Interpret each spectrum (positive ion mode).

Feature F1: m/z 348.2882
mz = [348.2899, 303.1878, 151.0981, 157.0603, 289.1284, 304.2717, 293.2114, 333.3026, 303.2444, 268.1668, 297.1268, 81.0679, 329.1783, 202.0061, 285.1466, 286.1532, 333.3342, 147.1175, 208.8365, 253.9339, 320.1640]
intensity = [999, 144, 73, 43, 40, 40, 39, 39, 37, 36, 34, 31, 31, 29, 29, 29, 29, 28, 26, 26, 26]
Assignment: Tentative composition C22H38NO2+. A better scan would help confirm this. Retention time: 6.8 min.

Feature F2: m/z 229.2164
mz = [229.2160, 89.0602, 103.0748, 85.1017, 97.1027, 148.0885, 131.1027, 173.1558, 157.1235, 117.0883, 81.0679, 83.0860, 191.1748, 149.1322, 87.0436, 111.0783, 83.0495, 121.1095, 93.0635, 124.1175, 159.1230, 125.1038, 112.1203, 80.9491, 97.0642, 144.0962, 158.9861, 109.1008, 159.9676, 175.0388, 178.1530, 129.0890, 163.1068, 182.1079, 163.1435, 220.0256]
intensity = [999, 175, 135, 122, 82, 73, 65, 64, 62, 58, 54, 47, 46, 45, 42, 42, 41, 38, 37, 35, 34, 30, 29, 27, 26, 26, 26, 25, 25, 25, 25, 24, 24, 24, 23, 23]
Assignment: Ion formula C14H29O2+; adduct and structure open. Retention time: 6.8 min.

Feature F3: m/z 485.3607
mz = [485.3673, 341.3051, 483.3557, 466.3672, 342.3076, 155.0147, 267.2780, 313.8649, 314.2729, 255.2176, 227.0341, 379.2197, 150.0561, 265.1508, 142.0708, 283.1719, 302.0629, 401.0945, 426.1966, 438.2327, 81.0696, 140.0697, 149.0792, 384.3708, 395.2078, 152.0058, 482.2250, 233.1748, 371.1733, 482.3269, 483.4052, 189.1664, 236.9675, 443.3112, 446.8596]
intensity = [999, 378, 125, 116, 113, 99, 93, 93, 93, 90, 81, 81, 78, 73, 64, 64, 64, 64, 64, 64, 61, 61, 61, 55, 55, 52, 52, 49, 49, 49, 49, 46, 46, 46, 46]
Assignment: Mass differences fit C3H6 to 443.3112. Small ions: 81.0696 C6H9+. Retention time: 6.9 min.

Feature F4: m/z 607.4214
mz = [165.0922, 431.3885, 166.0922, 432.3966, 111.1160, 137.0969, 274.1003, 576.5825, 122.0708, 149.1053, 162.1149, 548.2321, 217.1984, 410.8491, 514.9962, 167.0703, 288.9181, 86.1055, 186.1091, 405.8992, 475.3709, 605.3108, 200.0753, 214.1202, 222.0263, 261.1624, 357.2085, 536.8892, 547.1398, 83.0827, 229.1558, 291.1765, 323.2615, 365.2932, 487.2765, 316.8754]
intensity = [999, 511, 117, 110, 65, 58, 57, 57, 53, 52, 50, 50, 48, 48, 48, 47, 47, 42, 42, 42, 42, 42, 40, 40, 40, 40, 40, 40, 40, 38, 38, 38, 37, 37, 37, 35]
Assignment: Ion formula C35H59O8+; adduct and structure open. A better scan would help confirm this. Retention time: 6.9 min.

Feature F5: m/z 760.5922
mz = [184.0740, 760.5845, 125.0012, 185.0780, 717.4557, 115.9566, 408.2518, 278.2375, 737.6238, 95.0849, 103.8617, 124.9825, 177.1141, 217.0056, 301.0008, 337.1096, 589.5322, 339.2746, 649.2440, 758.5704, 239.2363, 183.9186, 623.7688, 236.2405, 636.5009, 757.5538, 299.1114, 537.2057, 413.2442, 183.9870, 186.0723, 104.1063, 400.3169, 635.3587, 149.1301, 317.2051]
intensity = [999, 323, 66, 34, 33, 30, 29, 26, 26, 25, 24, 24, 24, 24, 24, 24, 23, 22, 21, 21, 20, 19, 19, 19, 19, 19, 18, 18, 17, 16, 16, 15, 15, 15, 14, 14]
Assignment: Tentative composition C41H83N3O7P+. A better scan would help confirm this. Retention time: 6.9 min.

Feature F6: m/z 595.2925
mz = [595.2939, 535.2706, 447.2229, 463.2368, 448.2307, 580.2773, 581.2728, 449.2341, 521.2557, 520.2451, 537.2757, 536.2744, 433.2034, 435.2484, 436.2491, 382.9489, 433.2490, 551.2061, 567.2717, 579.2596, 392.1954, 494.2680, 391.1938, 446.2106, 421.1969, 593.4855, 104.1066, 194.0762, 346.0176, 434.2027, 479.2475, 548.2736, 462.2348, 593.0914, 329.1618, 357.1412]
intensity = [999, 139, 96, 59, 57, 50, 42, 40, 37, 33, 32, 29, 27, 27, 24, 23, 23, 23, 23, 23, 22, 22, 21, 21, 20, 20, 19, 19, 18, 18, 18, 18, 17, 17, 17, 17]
assignment = ["", "C33H35N4O3+", "", "C31H31N2O2+", "", "", "C34H37N4O5+", "", "C32H33N4O3+", "C34H34NO4+", "", "", "", "C26H33N3O3+•", "C27H34NO4+", "", "C27H33N2O3+", "", "C34H37N3O5+•", "C34H35N4O5+", "C23H26N3O3+", "C33H36NO3+", "C28H25NO+•", "C31H28NO2+", "C24H27N3O4+•", "", "C5H14NO+", "C5H12N3O5+", "", "", "", "", "", "", "", ""]
Assignment: Tentative composition C35H39N4O5+. Class: Tetrapyrroles and derivatives. (p = 0.53). Retention time: 7.0 min.

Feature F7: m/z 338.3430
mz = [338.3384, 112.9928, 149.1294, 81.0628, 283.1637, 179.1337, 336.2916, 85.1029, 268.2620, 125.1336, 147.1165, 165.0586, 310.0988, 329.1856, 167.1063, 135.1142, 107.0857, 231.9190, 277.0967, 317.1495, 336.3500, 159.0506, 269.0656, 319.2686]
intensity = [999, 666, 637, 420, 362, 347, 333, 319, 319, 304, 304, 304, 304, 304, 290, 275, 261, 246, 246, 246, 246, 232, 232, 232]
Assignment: Tentative composition C22H44NO+. A better scan would help confirm this. Retention time: 7.0 min.

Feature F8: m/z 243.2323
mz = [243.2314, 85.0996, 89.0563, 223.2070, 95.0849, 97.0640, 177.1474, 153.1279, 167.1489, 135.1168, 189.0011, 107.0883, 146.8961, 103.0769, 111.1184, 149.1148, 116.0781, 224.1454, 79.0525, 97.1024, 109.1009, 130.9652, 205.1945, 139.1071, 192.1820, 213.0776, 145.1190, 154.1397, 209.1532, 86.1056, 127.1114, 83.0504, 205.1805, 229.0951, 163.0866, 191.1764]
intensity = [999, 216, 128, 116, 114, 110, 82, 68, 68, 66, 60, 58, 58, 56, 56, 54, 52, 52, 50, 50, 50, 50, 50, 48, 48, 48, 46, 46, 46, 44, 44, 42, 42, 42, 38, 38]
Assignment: Ion formula C15H31O2+; adduct and structure open. Retention time: 7.1 min.

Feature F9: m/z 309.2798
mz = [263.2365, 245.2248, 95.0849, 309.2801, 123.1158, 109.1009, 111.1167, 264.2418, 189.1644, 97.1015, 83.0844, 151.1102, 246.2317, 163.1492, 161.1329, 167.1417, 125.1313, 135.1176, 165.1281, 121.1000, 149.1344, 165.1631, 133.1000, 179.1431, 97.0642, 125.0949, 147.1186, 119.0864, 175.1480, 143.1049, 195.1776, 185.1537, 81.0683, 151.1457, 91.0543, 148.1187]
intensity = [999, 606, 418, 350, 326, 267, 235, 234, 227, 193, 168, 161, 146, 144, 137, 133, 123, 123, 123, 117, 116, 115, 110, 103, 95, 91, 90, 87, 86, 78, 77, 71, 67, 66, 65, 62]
assignment = ["C18H31O+", "C18H29+", "C7H11+", "precursor", "C9H15+", "C8H13+", "C8H15+", "", "", "C7H13+", "C6H11+", "", "", "", "C12H17+", "", "C9H17+", "", "", "C9H13+", "", "C12H21+", "C10H13+", "C12H19O+", "C6H9O+", "C8H13O+", "", "", "", "", "", "C11H21O2+", "", "", "C7H7+", ""]
Assignment: A weak lead: FA 18:2 ethyl ester, C20H36O2, [M+H]+. (p = 0.50). Retention time: 7.1 min.

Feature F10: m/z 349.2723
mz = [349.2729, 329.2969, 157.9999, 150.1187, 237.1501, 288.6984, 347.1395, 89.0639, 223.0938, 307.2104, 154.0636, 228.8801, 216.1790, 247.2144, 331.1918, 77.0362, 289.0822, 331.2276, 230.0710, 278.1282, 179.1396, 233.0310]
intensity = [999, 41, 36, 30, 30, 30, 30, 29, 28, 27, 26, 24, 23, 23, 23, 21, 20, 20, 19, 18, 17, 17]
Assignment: Tentative composition C22H37O3+. A better scan would help confirm this. Retention time: 7.1 min.

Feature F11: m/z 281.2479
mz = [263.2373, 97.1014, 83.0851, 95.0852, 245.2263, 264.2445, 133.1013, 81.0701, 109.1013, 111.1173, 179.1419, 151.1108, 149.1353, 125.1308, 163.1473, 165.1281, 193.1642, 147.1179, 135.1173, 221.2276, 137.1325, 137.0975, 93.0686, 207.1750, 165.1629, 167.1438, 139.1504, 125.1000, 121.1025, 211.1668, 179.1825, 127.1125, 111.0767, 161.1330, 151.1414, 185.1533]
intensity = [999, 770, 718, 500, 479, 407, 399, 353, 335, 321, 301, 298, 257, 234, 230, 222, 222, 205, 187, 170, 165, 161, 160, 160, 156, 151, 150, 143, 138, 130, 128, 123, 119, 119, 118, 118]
assignment = ["C18H31O+", "C7H13+", "C6H11+", "C7H11+", "C18H29+", "", "C10H13+", "C6H9+", "C8H13+", "C8H15+", "C12H19O+", "C10H15O+", "", "", "C12H19+", "", "", "", "C10H15+", "", "C10H17+", "", "", "C14H23O+", "C12H21+", "", "", "", "", "", "", "", "", "", "", "C11H21O2+"]
Assignment: Ion C18H33O2+, likely [M+H]+ of C18H32O2; structure open. Class: Fatty Acyls. (p = 0.83). Retention time: 7.2 min.

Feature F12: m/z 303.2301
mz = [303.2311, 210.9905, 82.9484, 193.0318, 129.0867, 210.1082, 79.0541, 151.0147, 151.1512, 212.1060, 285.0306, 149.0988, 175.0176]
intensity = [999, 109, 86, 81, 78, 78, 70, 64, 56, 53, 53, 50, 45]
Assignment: Tentative composition C20H31O2+. A better scan would help confirm this. Retention time: 7.2 min.

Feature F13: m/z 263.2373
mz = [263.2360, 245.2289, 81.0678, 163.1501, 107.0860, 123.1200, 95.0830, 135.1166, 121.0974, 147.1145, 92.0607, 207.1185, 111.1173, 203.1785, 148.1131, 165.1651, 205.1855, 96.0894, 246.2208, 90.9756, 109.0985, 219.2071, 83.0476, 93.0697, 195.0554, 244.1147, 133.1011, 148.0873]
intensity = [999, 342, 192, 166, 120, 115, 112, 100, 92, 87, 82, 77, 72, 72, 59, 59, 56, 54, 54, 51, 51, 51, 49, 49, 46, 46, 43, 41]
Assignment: Ion formula C18H31O+; adduct and structure open. Retention time: 7.2 min.

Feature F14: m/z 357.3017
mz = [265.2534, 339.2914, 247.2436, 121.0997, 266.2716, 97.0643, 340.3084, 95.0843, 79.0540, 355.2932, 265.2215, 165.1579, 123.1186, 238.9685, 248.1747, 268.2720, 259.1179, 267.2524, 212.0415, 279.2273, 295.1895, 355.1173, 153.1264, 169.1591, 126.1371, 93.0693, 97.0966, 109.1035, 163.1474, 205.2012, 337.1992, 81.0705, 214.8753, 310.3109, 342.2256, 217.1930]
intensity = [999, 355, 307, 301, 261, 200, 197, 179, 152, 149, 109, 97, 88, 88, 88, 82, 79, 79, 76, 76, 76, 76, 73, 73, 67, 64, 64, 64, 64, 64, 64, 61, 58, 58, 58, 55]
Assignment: Tentative composition C21H41O4+. Retention time: 7.2 min.

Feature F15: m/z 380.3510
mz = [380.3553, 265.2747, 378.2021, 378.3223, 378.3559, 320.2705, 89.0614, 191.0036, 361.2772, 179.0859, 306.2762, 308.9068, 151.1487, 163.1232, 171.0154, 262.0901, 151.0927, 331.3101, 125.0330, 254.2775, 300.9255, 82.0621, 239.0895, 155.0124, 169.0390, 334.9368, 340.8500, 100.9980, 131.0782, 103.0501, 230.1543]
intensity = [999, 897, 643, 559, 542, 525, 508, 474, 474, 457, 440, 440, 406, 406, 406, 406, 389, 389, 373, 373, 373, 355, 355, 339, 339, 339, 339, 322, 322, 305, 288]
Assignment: Tentative composition C24H46NO2+. A better scan would help confirm this. Retention time: 7.2 min.

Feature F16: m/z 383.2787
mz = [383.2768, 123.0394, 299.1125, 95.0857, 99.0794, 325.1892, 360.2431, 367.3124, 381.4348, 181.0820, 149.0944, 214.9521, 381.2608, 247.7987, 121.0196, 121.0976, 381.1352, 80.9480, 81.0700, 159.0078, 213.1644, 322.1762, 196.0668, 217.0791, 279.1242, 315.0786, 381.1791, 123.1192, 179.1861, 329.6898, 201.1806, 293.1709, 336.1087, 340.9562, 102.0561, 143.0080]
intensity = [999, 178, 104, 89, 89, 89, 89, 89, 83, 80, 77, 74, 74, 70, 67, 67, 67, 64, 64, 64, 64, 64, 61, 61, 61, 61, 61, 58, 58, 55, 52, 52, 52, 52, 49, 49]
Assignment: Tentative composition C22H39O5+. Retention time: 7.2 min.

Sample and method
Organism: Homo sapiens
Acquired on: impact
Time: day 12
Method: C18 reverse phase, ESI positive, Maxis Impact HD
Material: feces
Clinical group: healthy
Extract: ethanol-water (9:1)
Study: Malawi Legume Study
